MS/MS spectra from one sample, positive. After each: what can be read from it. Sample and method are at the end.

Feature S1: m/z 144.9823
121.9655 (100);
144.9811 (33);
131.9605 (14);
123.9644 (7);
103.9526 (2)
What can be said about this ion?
Likely inorganic or metal-containing ion. Elutes at 617 s.

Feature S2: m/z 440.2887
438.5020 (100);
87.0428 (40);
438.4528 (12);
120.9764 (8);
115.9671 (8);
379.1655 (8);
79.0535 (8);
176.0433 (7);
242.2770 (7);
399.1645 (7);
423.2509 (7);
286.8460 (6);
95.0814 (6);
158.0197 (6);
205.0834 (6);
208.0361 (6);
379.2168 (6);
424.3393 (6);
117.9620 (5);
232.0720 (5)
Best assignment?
Small ions: 87.0428 C4H7O2+, 79.0535 C6H7+. Elutes at 623 s.

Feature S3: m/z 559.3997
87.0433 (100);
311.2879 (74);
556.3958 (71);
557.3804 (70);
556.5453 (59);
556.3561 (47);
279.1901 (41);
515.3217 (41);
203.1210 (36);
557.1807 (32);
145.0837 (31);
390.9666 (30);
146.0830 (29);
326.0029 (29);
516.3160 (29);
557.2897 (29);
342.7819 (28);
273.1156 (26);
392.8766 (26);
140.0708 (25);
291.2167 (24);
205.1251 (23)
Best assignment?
Small ions: 140.0708 C7H10NO2+, 87.0433 C4H7O2+. Elutes at 620 s.

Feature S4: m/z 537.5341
282.2797 (100) <C18H36NO+>;
537.5359 (44) <C34H69N2O2+ precursor>;
283.2813 (20);
299.3042 (17) <C18H39N2O+>;
281.2945 (14) <C18H37N2+>;
300.3082 (5);
284.2841 (4);
535.5739 (4);
534.5607 (3)
What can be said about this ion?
Tentatively N-[2-(hexadecanoylamino)ethyl]hexadecanamide, CCCCCCCCCCCCCCCC(=O)NCCNC(=O)CCCCCCCCCCCCCCC or a related isomer (C34H68N2O2, [M+H]+). This scan alone may not settle the call. Elutes at 625 s.
Ranked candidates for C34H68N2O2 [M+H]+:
  N-[2-(hexadecanoylamino)ethyl]hexadecanamide, CCCCCCCCCCCCCCCC(=O)NCCNC(=O)CCCCCCCCCCCCCCC 0.70
  something else 0.30

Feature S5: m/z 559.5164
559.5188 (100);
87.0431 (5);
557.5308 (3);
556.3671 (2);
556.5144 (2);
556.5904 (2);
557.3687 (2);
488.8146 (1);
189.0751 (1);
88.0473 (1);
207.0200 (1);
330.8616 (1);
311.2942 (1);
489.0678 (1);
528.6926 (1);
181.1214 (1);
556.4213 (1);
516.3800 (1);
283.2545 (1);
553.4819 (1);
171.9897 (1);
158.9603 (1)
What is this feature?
Ion formula probably C34H68N2NaO2+. This ion alone may not settle the call. Elutes at 624 s.

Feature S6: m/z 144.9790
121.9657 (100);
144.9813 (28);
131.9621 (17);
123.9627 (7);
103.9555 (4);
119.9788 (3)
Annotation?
Likely inorganic or metal-containing ion. Elutes at 621 s.

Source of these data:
Acquired on: maXis
Study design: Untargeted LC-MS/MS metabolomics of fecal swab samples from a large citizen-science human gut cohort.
Run type: blank
Dataset: AmericanGut3K dataset
Accession: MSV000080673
